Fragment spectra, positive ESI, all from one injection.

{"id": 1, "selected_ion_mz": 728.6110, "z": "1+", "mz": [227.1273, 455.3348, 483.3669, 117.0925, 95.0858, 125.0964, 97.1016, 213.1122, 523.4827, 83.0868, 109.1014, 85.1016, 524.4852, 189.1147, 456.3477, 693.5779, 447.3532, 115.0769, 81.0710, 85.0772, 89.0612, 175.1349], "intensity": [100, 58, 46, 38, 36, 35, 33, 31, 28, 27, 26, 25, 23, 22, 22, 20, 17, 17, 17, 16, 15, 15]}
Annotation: Small ions: 109.1014 C8H13+, 97.1016 C7H13+, 95.0858 C7H11+. Formula: undetermined. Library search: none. Eluted at 434 s.

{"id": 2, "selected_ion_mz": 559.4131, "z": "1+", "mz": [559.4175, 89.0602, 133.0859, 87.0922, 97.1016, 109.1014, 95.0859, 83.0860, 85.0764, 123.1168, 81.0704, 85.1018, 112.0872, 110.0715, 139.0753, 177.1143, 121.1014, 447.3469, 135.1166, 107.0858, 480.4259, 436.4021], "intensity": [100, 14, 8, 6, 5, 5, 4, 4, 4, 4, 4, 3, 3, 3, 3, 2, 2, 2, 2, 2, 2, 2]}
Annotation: Small ions: 133.0859 C6H13O3+, 89.0602 C4H9O2+, 87.0922 C4H11N2+. Formula: undetermined. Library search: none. Eluted at 354 s.

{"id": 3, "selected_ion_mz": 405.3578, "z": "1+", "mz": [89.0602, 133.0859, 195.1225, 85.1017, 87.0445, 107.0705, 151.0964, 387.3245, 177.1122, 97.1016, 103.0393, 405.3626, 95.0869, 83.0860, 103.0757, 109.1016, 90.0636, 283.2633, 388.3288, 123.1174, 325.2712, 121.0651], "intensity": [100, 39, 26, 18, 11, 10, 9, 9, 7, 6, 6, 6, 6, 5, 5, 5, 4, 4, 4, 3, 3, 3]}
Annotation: Tentatively 2-[2-[2-(2-pentadecoxyethoxy)ethoxy]ethoxy]ethanol, CCCCCCCCCCCCCCCOCCOCCOCCOCCO or a related isomer (C23H48O5, [M+H]+). Class: Organooxygen compounds. Eluted at 355 s.
Chance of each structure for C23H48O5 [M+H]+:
  2-[2-[2-(2-pentadecoxyethoxy)ethoxy]ethoxy]ethanol, CCCCCCCCCCCCCCCOCCOCCOCCOCCO (0.67)
  other (0.33)

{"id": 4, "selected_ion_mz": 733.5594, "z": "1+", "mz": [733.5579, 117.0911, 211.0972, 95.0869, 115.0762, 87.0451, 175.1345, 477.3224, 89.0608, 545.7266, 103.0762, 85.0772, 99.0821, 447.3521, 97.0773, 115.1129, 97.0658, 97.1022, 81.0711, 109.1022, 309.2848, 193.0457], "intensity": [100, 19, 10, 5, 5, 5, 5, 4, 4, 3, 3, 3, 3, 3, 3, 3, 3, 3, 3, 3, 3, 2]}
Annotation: Best ion formula, uncertain: C44H77O8+. Eluted at 434 s.

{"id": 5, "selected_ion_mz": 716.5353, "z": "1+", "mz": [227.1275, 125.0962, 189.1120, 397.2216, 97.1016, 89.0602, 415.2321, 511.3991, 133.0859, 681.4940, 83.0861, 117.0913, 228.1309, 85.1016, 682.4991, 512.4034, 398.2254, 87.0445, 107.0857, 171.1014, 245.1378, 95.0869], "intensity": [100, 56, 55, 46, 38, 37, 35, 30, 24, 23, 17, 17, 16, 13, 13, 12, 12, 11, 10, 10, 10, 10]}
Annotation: Small ions: 133.0859 C6H13O3+, 97.1016 C7H13+, 89.0602 C4H9O2+. Formula: undetermined. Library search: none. Eluted at 372 s.

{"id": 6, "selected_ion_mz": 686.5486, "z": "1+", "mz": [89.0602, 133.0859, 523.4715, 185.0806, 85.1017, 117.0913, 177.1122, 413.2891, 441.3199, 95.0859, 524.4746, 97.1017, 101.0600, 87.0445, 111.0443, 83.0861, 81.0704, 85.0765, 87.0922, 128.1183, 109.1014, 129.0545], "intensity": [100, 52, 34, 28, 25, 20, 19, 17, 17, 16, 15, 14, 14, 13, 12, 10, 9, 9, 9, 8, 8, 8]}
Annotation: Small ions: 133.0859 C6H13O3+, 89.0602 C4H9O2+, 85.1017 C6H13+. Formula: undetermined. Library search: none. Eluted at 387 s.

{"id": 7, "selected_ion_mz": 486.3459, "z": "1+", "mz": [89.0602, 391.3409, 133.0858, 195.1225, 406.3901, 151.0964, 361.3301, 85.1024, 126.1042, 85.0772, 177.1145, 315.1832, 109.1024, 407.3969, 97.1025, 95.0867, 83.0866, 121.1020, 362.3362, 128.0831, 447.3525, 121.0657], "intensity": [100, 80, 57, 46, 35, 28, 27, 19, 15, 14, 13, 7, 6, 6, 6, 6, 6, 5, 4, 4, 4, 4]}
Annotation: Losses from the precursor: SO3 to 406.3901. Fragment formulas: 391.3409 C22H47O5+, 195.1225 C8H19O5+, 133.0858 C6H13O3+, 89.0602 C4H9O2+. Best ion formula, uncertain: C23H52NO7S+. Eluted at 373 s.
Chance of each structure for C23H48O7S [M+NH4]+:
  OCCOCCOCCOCCOCCOCCOCCCCCCCCCCCS (0.24)
  2-[2-(2-heptadecoxyethoxy)ethoxy]ethyl hydrogen sulfate, CCCCCCCCCCCCCCCCCOCCOCCOCCOS(=O)(=O)O (0.08)
  other (0.68)

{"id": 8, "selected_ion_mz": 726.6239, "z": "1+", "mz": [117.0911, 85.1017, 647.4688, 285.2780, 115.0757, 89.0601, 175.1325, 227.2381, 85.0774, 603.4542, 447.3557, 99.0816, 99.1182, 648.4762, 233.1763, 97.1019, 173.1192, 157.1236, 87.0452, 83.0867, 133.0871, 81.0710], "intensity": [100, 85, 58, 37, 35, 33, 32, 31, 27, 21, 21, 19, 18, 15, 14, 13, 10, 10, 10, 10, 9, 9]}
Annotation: Best ion formula, uncertain: C43H84NO7+. This ion alone may not settle the call. Eluted at 406 s.

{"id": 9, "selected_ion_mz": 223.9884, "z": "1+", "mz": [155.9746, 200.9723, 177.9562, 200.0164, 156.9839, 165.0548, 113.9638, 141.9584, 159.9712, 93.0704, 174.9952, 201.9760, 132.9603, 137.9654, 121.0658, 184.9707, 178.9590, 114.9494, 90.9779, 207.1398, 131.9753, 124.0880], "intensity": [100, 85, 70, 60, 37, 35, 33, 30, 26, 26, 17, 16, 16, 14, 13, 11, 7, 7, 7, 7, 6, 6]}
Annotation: Likely inorganic or metal-containing ion. A better scan would help confirm this. Eluted at 540 s.

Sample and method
Listed for the study as a whole: Homo sapiens, environmental samples
MS platform: Orbitrap (Q-Exactive)
Study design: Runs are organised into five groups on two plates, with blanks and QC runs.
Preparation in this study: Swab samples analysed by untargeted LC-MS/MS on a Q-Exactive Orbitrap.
Sample: material: swab
Repository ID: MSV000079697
